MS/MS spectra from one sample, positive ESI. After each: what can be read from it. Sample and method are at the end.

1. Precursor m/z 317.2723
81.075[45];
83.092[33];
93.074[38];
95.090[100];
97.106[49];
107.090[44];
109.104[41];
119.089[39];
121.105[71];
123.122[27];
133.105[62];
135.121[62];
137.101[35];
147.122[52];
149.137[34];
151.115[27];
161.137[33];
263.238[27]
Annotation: C18H37O4+; most likely C18H36O4 as [M+H]+. No structure assigned. Some main peaks are unassigned, so the spectrum may be mixed. Eluted at 5.7 min.

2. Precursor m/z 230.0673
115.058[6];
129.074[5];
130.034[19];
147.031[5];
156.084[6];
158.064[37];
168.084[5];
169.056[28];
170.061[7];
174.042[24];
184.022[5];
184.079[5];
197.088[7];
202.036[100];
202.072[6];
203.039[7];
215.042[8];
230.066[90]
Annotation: Mass differences fit C2H4 to 202.036. Candidate ion formulas, none certain: C10H16NOS2+ (score 0.61, explains 81%). If right, neutral C10H15NOS2, [M+H]+. Assuming C10H16NOS2+: peaks explained: 202.072 C9H16NS2+, 202.036 C8H12NOS2+, 184.079 C9H14NOS+, 174.042 C7H12NS2+, 168.084 C9H14NS+, 158.064 C7H12NOS+, 156.084 C8H14NS+, 147.031 C6H11S2+, 130.034 C5H8NOS+, 129.074 C7H13S+, 115.058 C6H11S+. Eluted at 5.7 min.

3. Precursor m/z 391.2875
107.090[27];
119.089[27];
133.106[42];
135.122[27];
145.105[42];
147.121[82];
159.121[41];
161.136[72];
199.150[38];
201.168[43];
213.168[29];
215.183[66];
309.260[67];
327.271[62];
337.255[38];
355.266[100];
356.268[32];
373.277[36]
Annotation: Ion formula C24H39O4+; adduct and structure open. This scan alone may not settle the call. Some main peaks are unassigned, so the spectrum may be mixed. Eluted at 5.7 min.

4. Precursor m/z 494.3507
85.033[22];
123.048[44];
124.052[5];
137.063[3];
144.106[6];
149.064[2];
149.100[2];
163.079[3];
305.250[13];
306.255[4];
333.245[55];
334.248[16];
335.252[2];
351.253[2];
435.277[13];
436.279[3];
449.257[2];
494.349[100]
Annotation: Tentative composition C28H48NO6+. This scan alone may not settle the call. Eluted at 5.7 min.

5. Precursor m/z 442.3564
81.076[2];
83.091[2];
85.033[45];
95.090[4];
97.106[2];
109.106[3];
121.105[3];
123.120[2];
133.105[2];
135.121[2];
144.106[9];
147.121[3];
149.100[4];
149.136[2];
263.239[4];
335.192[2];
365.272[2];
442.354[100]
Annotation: Tentative composition C25H48NO5+. Eluted at 5.7 min.

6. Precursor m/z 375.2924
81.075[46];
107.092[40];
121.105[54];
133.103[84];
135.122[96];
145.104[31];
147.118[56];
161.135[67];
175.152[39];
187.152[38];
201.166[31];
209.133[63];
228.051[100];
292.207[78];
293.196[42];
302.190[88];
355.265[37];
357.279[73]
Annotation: Ion formula C24H39O3+; adduct and structure open. Some main peaks are unassigned, so the spectrum may be mixed. Eluted at 5.7 min.

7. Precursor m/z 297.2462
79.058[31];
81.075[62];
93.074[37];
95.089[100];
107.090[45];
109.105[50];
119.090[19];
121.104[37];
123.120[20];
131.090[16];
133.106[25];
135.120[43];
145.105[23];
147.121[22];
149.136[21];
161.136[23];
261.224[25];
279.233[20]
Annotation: Tentative composition C18H33O3+. Some main peaks are unassigned, so the spectrum may be mixed. Eluted at 5.8 min.

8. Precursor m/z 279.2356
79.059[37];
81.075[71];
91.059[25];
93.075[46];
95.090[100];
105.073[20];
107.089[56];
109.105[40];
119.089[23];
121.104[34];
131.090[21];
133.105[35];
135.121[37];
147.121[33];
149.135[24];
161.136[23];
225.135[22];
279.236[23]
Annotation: Ion formula C18H31O2+; adduct and structure open. Some main peaks are unassigned, so the spectrum may be mixed. Eluted at 5.8 min.

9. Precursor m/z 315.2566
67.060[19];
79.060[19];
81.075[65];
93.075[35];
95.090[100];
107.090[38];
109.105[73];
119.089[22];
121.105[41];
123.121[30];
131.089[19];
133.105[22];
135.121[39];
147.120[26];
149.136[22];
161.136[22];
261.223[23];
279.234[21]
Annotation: C18H35O4+; most likely C18H34O4 as [M+H]+. No structure assigned. Some main peaks are unassigned, so the spectrum may be mixed. Eluted at 5.8 min.

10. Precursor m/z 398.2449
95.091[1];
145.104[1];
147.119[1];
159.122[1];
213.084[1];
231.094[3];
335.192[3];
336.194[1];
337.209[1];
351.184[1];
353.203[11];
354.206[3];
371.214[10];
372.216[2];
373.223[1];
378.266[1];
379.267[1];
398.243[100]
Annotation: Tentative composition C21H33N3NaO3+. This ion alone may not settle the call. Eluted at 5.8 min.

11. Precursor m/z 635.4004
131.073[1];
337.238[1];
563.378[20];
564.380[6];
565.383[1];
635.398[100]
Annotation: C30H60NaO12+; most likely C30H60O12 as [M+Na]+. No structure assigned. This ion alone may not settle the call. Eluted at 5.8 min.

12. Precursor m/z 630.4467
103.080[18];
117.094[6];
131.074[100];
132.077[8];
175.136[9];
189.115[10];
247.156[5] [C12H23O5+];
279.231[5] [C18H31O2+];
363.238[2];
563.378[55] [C29H55O10+];
564.385[3];
628.401[2];
630.442[3] [precursor]
Annotation: Tentative composition C30H64NO12+. Eluted at 5.9 min.

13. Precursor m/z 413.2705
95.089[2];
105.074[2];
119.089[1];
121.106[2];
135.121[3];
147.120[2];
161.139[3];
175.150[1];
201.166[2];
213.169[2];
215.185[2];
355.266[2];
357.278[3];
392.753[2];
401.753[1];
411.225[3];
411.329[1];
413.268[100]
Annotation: C24H38NaO4+; most likely C24H38O4 as [M+Na]+. No structure assigned. Eluted at 5.9 min.

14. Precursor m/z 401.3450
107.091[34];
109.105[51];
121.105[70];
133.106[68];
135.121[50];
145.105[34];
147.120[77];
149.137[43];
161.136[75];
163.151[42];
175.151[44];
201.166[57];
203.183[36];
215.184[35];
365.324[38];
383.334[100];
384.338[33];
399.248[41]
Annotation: Ion formula C27H45O2+; adduct and structure open. Some main peaks are unassigned, so the spectrum may be mixed. Eluted at 5.9 min.

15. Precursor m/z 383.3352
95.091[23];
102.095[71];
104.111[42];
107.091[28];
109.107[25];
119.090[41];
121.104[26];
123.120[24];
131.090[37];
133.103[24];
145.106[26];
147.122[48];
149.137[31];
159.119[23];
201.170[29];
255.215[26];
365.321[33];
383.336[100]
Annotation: Tentative composition C27H43O+. Some main peaks are unassigned, so the spectrum may be mixed. Eluted at 5.9 min.

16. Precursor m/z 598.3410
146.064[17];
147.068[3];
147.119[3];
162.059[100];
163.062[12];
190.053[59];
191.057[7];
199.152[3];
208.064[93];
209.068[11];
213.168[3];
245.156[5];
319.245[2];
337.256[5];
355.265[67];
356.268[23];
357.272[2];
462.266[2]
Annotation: Candidate ion formulas, none certain: C31H52NO8S+ (score 0.08, explains 93%). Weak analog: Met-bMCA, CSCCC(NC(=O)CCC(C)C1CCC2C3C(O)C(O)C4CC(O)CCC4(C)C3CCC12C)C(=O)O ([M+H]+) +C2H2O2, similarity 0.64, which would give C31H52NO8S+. Eluted at 6.0 min.

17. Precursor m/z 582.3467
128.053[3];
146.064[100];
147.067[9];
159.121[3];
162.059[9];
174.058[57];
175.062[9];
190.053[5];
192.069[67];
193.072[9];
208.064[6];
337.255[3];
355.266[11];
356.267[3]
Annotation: Tentative composition C34H48NO7+. This scan alone may not settle the call. Some main peaks are unassigned, so the spectrum may be mixed. Eluted at 6.1 min.

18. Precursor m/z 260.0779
130.070[3];
159.070[4];
174.041[3];
175.048[8];
184.080[4];
200.074[7];
202.035[3];
203.044[23];
204.049[4];
212.073[6] [C13H10NO2+];
216.051[18] [C12H10NOS+];
217.057[5];
228.050[5] [C13H10NOS+];
230.029[12] [C12H8NO2S+];
245.054[100];
246.057[10];
247.052[4];
260.078[9] [precursor]
Annotation: C14H14NO2S+; most likely C14H13NO2S as [M+H]+. No structure assigned. Eluted at 6.1 min.

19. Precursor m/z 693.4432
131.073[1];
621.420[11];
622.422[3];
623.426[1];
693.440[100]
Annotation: C33H66NaO13+; most likely C33H66O13 as [M+Na]+. No structure assigned. This ion alone may not settle the call. Eluted at 6.1 min.

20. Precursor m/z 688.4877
103.079[13];
117.096[8];
131.074[100];
132.079[7];
171.107[2];
175.136[6];
189.117[11];
247.157[5] [C12H23O5+];
621.419[38] [C32H61O11+];
622.420[2];
688.484[5] [precursor]
Annotation: Tentative composition C33H70NO13+. This scan alone may not settle the call. Eluted at 6.1 min.

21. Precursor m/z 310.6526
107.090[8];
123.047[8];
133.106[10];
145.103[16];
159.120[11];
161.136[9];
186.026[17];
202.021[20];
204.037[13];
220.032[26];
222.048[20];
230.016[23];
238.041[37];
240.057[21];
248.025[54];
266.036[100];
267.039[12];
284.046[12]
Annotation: Unknown. Eluted at 6.3 min.

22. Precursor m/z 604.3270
146.063[5];
174.057[4];
192.069[5];
214.051[100];
215.053[11];
355.265[5];
356.268[2];
357.274[2];
413.266[36] [C24H38NaO4+];
414.270[12];
415.275[2];
431.277[4];
604.325[74] [precursor]
Annotation: Tentative composition C34H47NNaO7+. Eluted at 6.3 min.
Ranked candidates for C34H47NO7 [M+Na]+: CC(CCC(=O)O)C1CCC2C3C(O)CC4CC(OC(=O)CC5C(=O)Nc6ccccc65)CCC4(C)C3CC(O)C12C (in silico): 23%; other: 77%

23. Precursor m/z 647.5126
81.075[4];
95.090[11];
109.106[7];
123.122[5];
135.120[5];
137.135[7];
161.136[5];
165.131[5];
179.145[4];
243.213[7] [C18H27+];
261.223[25] [C18H29O+];
262.226[4];
279.235[100] [C18H31O2+];
280.237[26];
297.245[27] [C18H33O3+];
298.247[6];
335.220[6];
359.664[5]
Annotation: Tentative composition C36H71O9+. Eluted at 6.3 min.

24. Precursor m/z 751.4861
131.075[1];
679.460[7] [C33H68NaO12+];
680.462[3];
681.467[1];
751.482[100] [precursor]
Annotation: Tentative composition C36H72NaO14+. This ion alone may not settle the call. Eluted at 6.4 min.

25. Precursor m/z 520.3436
86.102[4];
104.112[24];
125.004[6];
184.077[100] [C12H10NO+];
185.080[6];
258.113[3];
337.276[4];
502.329[4];
520.341[19] [precursor]
Annotation: C26H51NO7P+; most likely C26H50NO7P as [M+H]+. No structure assigned. Class: Glycerophospholipids. Eluted at 6.5 min.

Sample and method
Species: Mus musculus
Acquired on: impact
Preparation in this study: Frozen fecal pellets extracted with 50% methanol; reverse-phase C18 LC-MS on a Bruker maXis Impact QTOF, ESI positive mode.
Health: healthy
Treatment: uninfected control
Latitude and longitude as deposited: 32.84 N, 117.26 W
Material: feces
Extract: 50% methanol
Method: LC-MS C18 positive ESI, maXis Impact
Infection phase: post
Time: day 64 post-infection
Accession: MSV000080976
